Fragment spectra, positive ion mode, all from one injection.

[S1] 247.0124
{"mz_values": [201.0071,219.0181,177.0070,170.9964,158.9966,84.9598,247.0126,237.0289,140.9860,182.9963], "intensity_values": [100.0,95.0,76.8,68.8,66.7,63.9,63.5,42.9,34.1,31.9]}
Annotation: Likely metal adduct ion. Confidence 0.87. Retention 6.7 min.

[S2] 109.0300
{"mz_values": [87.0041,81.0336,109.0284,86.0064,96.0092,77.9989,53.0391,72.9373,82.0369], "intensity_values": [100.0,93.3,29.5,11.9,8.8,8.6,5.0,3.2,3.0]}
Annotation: Likely formula C6H4O2 ([M+H]+, ion C6H5O2+). Retention 6.7 min.

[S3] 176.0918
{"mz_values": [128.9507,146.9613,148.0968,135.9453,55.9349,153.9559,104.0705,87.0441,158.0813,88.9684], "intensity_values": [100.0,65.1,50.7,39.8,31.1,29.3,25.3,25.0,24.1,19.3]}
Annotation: Losses from the precursor: H2O to 158.0813, CO to 148.0968. Ion formula probably C7H14NO4+. Some main peaks are unassigned, so the spectrum may be mixed. Retention 10.7 min.

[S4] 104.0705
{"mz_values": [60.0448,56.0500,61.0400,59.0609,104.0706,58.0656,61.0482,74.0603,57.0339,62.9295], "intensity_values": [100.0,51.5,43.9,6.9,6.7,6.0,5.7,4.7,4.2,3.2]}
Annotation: Likely formula C4H9NO2 ([M+H]+, ion C4H10NO2+). Confidence 0.78. Retention 2.6 min.

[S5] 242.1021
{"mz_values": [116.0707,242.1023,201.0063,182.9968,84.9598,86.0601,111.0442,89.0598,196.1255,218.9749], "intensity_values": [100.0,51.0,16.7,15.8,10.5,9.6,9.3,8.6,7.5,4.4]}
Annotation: Ion formula probably C11H16NO5+. Confidence 0.69. Retention 11.7 min.

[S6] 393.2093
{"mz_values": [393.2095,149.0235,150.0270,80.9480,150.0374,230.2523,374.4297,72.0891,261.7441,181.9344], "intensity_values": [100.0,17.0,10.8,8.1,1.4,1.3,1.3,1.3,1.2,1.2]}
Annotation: Ion formula probably C16H34NaO9+. This ion alone may not settle the call. Retention 8.7 min.

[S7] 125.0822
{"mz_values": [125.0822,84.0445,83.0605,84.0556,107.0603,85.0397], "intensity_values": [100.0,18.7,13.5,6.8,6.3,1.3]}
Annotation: Composition C5H9N4+; not identified further. Retention 2.7 min.

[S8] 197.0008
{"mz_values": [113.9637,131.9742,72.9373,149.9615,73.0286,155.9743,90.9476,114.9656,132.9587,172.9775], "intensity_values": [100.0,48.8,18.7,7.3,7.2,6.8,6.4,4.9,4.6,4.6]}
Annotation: Likely inorganic or metal-containing ion. Confidence 0.80. Retention 10.4 min.

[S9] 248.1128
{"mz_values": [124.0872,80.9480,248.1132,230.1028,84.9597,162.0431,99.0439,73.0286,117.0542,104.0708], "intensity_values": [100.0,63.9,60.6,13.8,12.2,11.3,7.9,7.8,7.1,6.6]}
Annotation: Losses from the precursor: H2O to 230.1028. Ion formula probably C10H18NO6+. This ion alone may not settle the call. Retention 7.5 min.

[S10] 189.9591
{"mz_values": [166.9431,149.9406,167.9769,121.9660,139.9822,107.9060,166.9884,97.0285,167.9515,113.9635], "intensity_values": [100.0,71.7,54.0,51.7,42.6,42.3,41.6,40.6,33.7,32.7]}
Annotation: Likely inorganic or metal-containing ion. Confidence 0.80. Retention 3.6 min.

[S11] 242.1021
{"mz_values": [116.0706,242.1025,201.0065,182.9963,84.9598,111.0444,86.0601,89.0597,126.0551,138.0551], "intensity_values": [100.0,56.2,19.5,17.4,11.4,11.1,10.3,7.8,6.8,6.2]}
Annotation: Ion formula probably C11H16NO5+. Confidence 0.69. Retention 6.8 min.

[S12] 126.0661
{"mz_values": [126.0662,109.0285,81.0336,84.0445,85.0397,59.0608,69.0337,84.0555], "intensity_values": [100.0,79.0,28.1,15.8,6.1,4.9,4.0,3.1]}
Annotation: Likely formula C5H7N3O ([M+H]+, ion C5H8N3O+). Retention 2.6 min.

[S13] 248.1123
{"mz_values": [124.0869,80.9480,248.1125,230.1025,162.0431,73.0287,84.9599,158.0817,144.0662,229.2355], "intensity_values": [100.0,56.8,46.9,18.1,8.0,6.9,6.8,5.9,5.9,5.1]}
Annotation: Losses from the precursor: H2O to 230.1025. Ion formula probably C10H18NO6+. This ion alone may not settle the call. Retention 4.5 min.

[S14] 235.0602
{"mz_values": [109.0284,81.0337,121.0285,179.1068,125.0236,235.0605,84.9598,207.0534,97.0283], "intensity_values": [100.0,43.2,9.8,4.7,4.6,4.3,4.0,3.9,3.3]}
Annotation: [M+H]+ of C12H10O5; a weak lead is Cirsiumaldehyde, O=Cc1ccc(COCc2ccc(C=O)o2)o1 or something close to it. Confidence 0.59. Retention 10.9 min.
Structure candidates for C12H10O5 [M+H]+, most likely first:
- Cirsiumaldehyde, O=Cc1ccc(COCc2ccc(C=O)o2)o1, p=0.29
- other, p=0.71

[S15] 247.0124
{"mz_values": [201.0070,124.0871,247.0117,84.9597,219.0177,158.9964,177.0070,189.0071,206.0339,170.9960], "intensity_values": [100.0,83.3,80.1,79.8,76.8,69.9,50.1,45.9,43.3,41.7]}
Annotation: Likely metal adduct ion. Confidence 0.87. Retention 3.6 min.

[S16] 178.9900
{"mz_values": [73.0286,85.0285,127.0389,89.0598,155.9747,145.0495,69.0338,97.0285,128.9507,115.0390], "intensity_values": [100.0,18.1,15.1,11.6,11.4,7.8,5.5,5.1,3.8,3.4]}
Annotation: Not annotated. Retention 10.9 min.

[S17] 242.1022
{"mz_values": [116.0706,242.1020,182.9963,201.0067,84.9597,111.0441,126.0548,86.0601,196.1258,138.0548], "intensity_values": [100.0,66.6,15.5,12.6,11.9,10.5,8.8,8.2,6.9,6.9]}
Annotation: Ion formula probably C11H16NO5+. Confidence 0.69. Retention 10.7 min.

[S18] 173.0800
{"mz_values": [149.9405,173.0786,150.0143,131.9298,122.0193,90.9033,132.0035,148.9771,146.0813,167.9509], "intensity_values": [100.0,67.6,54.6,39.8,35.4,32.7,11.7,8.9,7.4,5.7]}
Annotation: Unassigned. Retention 4.5 min.

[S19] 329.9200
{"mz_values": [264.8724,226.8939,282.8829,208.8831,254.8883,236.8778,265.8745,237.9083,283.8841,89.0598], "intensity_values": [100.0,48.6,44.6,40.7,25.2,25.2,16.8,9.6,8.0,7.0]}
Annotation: Likely inorganic or metal-containing ion. Confidence 0.80. Retention 10.4 min.

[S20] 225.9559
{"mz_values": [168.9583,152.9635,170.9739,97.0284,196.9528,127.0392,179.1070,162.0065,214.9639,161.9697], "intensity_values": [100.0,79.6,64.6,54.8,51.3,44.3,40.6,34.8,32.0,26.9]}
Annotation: Likely inorganic or metal-containing ion. Confidence 0.80. Retention 10.7 min.

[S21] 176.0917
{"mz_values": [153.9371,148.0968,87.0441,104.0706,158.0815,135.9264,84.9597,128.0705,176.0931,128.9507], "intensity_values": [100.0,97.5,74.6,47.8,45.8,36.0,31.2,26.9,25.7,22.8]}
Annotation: Losses from the precursor: H2O to 158.0815, CO to 148.0968. Ion formula probably C7H14NO4+. This spectrum alone may not be enough to confirm it. Confidence 0.68. Retention 10.1 min.

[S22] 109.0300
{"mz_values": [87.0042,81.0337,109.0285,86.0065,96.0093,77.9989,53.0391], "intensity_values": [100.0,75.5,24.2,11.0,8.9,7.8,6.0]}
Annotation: Likely formula C6H4O2 ([M+H]+, ion C6H5O2+). Some main peaks are unassigned, so the spectrum may be mixed. Retention 8.1 min.

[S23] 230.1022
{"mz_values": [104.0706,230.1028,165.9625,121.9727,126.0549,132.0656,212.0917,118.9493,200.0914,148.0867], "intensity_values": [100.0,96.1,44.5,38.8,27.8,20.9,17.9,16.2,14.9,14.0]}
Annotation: Losses from the precursor: H2O to 212.0917, CH2O to 200.0914. Composition C10H16NO5+; not identified further. This scan alone may not settle the call. Confidence 0.97. Retention 9.9 min.

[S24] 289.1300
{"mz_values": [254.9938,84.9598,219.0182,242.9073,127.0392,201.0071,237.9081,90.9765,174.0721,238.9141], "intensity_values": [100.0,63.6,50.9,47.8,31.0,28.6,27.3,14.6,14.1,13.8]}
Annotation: By mass alone: 127.0392 C6H7O3+. Retention 11.9 min.

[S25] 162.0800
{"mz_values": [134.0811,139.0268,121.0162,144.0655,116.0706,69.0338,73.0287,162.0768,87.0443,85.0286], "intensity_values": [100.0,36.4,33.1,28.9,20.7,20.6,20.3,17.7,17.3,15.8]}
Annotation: No confident match or formula. Retention 8.9 min.

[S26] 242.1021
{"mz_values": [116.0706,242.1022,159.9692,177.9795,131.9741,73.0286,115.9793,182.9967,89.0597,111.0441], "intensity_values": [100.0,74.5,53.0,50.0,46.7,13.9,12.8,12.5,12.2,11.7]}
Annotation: Ion formula probably C11H16NO5+. Retention 6.4 min.

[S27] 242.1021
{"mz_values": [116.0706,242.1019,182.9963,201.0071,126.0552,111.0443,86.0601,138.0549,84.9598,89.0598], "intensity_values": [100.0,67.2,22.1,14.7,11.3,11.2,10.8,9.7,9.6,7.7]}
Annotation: Ion formula probably C11H16NO5+. Confidence 0.69. Retention 3.8 min.

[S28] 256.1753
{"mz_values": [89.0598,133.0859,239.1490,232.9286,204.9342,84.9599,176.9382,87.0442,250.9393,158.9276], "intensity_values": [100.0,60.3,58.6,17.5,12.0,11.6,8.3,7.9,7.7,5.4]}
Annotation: Losses from the precursor: NH3 to 239.1490. [M+NH4]+ of C10H22O6; probably pentaethylene glycol, OCCOCCOCCOCCOCCO or a near isomer. Class: Organooxygen compounds. Confidence 0.77. Retention 11.5 min.
Structure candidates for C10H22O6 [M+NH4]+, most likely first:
- pentaethylene glycol, OCCOCCOCCOCCOCCO, p=0.41
- other, p=0.59

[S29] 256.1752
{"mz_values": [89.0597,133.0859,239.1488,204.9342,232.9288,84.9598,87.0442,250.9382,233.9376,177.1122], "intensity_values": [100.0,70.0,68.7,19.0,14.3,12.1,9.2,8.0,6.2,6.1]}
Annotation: Losses from the precursor: NH3 to 239.1488. [M+NH4]+ of C10H22O6; probably pentaethylene glycol, OCCOCCOCCOCCOCCO or a near isomer. Class: Organooxygen compounds. Confidence 0.76. Retention 10.9 min.
Structure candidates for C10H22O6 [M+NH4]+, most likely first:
- pentaethylene glycol, OCCOCCOCCOCCOCCO, p=0.41
- other, p=0.59

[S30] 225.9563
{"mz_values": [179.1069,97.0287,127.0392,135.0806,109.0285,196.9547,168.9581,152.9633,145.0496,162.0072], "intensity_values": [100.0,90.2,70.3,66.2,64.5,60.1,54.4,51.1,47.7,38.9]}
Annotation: Unknown. Retention 3.9 min.

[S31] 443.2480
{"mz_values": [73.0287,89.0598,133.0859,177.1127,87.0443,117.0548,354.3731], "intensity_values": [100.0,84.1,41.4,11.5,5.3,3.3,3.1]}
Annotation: Likely formula C19H38O11 ([M+H]+, ion C19H39O11+). Confidence 0.76. Retention 11.9 min.
Structure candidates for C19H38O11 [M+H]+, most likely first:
- O=COCCOCCOCCOCCOCCOCCOCCOCCOCCO (in silico), p=0.17
- O=C(O)CCOCCOCCOCCOCCOCCOCCOCCOCCO, p=0.05
- other, p=0.78

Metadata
Mass spectrometer: Q Exactive
Study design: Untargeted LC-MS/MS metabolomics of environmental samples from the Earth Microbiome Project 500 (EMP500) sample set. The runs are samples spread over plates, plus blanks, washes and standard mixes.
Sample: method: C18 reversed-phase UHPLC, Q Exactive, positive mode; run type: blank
Project: EMP 500 Metabolomics
